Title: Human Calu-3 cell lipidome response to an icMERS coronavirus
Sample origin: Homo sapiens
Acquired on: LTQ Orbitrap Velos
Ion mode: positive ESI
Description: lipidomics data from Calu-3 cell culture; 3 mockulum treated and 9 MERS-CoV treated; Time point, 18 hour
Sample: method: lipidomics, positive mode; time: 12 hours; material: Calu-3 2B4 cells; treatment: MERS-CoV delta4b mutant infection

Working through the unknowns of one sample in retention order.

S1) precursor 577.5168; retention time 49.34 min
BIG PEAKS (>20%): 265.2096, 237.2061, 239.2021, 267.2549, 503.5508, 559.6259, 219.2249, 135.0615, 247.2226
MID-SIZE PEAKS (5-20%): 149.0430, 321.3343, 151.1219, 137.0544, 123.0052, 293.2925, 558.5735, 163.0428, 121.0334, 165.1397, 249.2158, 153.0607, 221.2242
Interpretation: Ion formula C37H69O4+; adduct and structure open. This scan alone may not settle the call. Much of the strong signal is not assigned to this ion.

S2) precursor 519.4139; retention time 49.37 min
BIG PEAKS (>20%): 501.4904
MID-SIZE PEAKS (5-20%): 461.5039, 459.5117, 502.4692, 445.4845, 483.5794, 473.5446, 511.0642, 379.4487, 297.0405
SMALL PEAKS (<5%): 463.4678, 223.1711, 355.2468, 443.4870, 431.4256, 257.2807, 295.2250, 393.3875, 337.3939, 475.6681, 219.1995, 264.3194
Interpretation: Best ion formula, uncertain: C31H55N2O4+. This scan alone may not settle the call. Much of the strong signal is not assigned to this ion.

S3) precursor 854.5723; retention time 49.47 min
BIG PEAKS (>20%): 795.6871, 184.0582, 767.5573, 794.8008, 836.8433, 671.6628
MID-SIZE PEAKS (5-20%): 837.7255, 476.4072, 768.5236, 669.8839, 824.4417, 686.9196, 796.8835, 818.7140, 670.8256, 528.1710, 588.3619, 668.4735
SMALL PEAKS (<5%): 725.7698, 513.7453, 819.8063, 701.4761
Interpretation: Best ion formula, uncertain: C43H85NO13P+. This scan alone may not settle the call.

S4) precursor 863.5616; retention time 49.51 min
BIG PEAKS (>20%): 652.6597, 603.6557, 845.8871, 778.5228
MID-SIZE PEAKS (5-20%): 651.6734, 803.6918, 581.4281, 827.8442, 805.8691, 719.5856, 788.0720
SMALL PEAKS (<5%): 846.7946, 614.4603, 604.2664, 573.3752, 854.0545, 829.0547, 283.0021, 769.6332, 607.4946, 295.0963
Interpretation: Best ion formula, uncertain: C45H84O13P+. This scan alone may not settle the call. Much of the strong signal is not assigned to this ion.

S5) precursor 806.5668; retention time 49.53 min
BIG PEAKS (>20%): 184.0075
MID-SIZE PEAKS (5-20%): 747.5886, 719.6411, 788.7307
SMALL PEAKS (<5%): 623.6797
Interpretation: Best ion formula, uncertain: C46H81NO8P+. This scan alone may not settle the call. Confidence 0.70.

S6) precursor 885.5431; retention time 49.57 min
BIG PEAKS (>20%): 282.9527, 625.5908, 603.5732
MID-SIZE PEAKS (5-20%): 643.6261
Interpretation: Best ion formula, uncertain: C45H83NaO13P+. This scan alone may not settle the call.

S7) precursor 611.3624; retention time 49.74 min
BIG PEAKS (>20%): 499.2396 [C32H36O3P+], 555.3025 [C36H44O3P+ (C4H8 lost)]
MID-SIZE PEAKS (5-20%): 443.1779 [C28H28O3P+]
Interpretation: Best ion formula, uncertain: C40H52O3P+. Likely class: Benzene and substituted derivatives. Confidence 0.66.
Chance of each structure for C40H51O3P [M+H]+: CC(C)(C)c1ccc(OP(Oc2ccc(-c3ccccc3)cc2)Oc2ccc(C(C)(C)C)cc2C(C)(C)C)c(C(C)(C)C)c1 (in silico) (0.10); not listed (0.90)

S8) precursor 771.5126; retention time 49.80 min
BIG PEAKS (>20%): 194.8935, 599.5415 [C40H71O3+], 577.5490
MID-SIZE PEAKS (5-20%): 617.4919 [C35H70O6P+], 753.5839
Interpretation: Best ion formula, uncertain: C42H76O10P+. This scan alone may not settle the call. Confidence 0.64.
